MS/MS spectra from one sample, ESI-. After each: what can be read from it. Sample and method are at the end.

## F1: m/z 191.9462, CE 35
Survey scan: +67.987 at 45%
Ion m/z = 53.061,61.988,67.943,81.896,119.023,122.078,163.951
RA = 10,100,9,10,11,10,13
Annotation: Likely inorganic or metal-containing ion. A better scan would help confirm this. Elutes at 7.3 min.

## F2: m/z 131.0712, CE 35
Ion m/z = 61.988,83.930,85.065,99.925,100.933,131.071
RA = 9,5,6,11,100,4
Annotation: Likely inorganic or metal-containing ion. The spectrum may be mixed. Elutes at 7.3 min.

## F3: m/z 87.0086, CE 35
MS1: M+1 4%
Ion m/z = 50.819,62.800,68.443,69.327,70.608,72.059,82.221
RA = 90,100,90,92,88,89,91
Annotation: Ion formula probably C3H3O3-. May be an in-source fragment. Some main peaks are unassigned, so the spectrum may be mixed. Elutes at 7.3 min.

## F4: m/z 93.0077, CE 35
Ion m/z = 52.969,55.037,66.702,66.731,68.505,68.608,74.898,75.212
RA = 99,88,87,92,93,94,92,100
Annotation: Likely inorganic or metal-containing ion. A better scan would help confirm this. Elutes at 7.3 min.

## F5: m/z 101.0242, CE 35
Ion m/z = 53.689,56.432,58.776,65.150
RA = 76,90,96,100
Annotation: The ion is C4H5O3-. A better scan would help confirm this. Some main peaks are unassigned, so the spectrum may be mixed. The spectrum may be mixed. Elutes at 7.3 min.

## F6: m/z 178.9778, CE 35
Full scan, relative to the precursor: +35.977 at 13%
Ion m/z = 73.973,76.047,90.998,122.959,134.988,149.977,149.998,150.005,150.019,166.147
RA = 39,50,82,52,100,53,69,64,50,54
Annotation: Likely inorganic or metal-containing ion. A better scan would help confirm this. Elutes at 7.3 min.

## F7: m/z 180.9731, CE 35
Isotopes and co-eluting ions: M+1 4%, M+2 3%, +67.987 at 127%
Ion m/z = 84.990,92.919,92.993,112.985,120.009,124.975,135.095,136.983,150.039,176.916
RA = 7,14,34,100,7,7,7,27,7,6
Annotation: [M-H+HCOONa]- of C2HF3O2, probably Trifluoroacetic acid, O=C(O)C(F)(F)F. Likely class: Carboxylic acids and derivatives. Another ion of the same compound would help confirm this. Elutes at 7.3 min.

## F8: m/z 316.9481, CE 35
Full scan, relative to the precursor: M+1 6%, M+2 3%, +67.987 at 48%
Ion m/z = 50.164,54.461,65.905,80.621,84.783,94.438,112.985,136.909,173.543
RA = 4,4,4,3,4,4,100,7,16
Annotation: Likely inorganic or metal-containing ion. A better scan would help confirm this. Elutes at 7.4 min.

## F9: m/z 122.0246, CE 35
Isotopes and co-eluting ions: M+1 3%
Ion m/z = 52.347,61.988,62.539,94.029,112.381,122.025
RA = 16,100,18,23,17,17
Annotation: Ion formula probably C6H4NO2-. Some main peaks are unassigned, so the spectrum may be mixed. Elutes at 7.4 min.

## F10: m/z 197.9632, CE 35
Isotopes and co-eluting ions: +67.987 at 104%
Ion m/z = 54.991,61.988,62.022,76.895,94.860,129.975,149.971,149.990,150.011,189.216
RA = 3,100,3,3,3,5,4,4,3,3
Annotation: Tentative formulas, best first: C3H5NO5PS- (38% of fragment height). Elutes at 7.4 min.

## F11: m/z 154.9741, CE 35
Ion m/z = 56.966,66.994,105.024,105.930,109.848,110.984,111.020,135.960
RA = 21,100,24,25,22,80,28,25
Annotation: Mass differences fit CO2 to 110.984. Elutes at 7.4 min.

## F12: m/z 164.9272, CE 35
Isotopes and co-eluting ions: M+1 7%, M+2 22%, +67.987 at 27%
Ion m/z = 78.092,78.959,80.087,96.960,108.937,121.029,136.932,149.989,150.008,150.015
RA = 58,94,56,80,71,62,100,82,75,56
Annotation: Likely inorganic or metal-containing ion. A better scan would help confirm this. Elutes at 7.4 min.

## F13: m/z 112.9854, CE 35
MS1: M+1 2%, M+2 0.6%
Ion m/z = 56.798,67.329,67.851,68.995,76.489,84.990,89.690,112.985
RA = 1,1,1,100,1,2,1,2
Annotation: [M-H]- of C2HF3O2, probably Trifluoroacetic acid, O=C(O)C(F)(F)F. Likely class: Carboxylic acids and derivatives. Elutes at 7.4 min.
Possible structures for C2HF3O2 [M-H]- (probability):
  Trifluoroacetic acid, O=C(O)C(F)(F)F 81%
  something else 19%

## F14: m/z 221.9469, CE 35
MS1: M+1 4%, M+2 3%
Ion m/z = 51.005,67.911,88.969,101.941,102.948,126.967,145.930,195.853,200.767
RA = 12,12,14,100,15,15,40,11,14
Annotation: Likely inorganic or metal-containing ion. Elutes at 7.4 min.

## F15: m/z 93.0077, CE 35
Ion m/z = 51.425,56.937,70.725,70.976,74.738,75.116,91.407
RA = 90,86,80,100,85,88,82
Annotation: Likely inorganic or metal-containing ion. Elutes at 7.4 min.

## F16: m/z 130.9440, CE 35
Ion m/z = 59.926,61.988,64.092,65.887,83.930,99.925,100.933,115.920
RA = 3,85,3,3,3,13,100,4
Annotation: Likely inorganic or metal-containing ion. The spectrum may be mixed. Elutes at 7.4 min.

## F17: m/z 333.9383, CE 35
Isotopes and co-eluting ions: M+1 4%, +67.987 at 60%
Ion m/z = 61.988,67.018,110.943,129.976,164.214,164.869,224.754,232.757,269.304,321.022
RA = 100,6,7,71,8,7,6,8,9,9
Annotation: Likely salt cluster ion: C4H4NO11Na4-. A better scan would help confirm this. Elutes at 7.4 min.

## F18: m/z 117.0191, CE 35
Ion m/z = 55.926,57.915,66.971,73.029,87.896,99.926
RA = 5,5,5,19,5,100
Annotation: The ion is C4H5O4-. Some main peaks are unassigned, so the spectrum may be mixed. The spectrum may be mixed. Elutes at 7.4 min.

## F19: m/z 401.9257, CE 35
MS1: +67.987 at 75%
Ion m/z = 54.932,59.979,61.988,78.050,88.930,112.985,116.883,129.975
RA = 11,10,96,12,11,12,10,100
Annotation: Likely salt cluster ion: C5H5NO13Na5-. Elutes at 7.4 min.

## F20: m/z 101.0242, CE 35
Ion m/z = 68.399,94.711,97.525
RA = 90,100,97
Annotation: The ion is C4H5O3-. A better scan would help confirm this. Some main peaks are unassigned, so the spectrum may be mixed. The spectrum may be mixed. Elutes at 7.4 min.

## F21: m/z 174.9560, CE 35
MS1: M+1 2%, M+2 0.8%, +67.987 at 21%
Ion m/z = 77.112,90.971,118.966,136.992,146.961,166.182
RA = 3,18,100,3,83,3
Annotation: Likely calcium adduct ion: CaC3H3O6-. Elutes at 7.4 min.

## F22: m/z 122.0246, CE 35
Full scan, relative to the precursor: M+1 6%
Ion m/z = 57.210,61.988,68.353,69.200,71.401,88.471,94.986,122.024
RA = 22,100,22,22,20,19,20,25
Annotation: Ion formula probably C6H4NO2-. A better scan would help confirm this. Some main peaks are unassigned, so the spectrum may be mixed. Elutes at 7.4 min.

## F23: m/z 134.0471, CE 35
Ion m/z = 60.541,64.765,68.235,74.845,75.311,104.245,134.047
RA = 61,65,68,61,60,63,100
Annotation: Ion formula probably C5H4N5-. A better scan would help confirm this. Some main peaks are unassigned, so the spectrum may be mixed. Elutes at 7.4 min.

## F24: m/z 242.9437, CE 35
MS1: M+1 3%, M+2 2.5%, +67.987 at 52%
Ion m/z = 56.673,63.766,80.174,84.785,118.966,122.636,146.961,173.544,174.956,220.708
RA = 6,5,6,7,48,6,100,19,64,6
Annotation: Likely inorganic or metal-containing ion. A better scan would help confirm this. Elutes at 7.5 min.

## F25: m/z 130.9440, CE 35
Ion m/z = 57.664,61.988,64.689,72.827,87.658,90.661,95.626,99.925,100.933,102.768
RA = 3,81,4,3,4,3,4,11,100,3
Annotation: Likely inorganic or metal-containing ion. The spectrum may be mixed. Elutes at 7.5 min.

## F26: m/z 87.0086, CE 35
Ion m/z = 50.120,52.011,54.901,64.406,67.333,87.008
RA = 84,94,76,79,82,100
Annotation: The ion is C3H3O3-. May be an in-source fragment. Some main peaks are unassigned, so the spectrum may be mixed. Elutes at 7.5 min.

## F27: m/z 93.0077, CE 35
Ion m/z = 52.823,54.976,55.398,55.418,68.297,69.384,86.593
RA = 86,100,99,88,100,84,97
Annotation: Likely inorganic or metal-containing ion. A better scan would help confirm this. Elutes at 7.5 min.

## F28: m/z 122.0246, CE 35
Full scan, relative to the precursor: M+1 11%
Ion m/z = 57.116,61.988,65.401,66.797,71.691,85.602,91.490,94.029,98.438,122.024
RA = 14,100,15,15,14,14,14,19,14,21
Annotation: Ion formula probably C6H4NO2-. Some main peaks are unassigned, so the spectrum may be mixed. Elutes at 7.5 min.

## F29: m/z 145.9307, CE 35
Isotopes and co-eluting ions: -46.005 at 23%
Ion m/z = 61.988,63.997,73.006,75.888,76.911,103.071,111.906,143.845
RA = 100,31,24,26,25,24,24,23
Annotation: Likely inorganic or metal-containing ion. Elutes at 7.5 min.

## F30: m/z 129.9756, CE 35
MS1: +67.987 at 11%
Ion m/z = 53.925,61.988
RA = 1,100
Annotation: Likely inorganic or metal-containing ion. A better scan would help confirm this. Elutes at 7.6 min.

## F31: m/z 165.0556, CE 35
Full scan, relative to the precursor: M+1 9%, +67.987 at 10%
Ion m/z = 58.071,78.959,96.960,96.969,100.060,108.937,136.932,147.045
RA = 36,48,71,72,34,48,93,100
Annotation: The ion is C9H9O3-. Some main peaks are unassigned, so the spectrum may be mixed. Elutes at 7.6 min.

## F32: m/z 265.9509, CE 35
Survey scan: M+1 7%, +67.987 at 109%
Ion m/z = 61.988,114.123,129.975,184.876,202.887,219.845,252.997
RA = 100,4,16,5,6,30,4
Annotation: Likely salt cluster ion: C3H3NO9Na3-. Elutes at 7.6 min.

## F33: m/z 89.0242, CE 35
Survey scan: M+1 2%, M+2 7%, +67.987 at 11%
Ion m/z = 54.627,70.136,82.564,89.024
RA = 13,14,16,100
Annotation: Ion formula probably C3H5O3-. May be an in-source fragment. Elutes at 7.6 min.

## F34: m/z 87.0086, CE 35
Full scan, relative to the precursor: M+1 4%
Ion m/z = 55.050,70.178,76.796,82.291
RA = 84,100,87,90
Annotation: The ion is C3H3O3-. May be an in-source fragment. Some main peaks are unassigned, so the spectrum may be mixed. Elutes at 7.6 min.

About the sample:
Organism or sample type: Vibrio cholerae
MS platform: Thermo Fusion Orbitrap
Strain: N16961 background
Material: bacterial cells
Method: rp neg
Run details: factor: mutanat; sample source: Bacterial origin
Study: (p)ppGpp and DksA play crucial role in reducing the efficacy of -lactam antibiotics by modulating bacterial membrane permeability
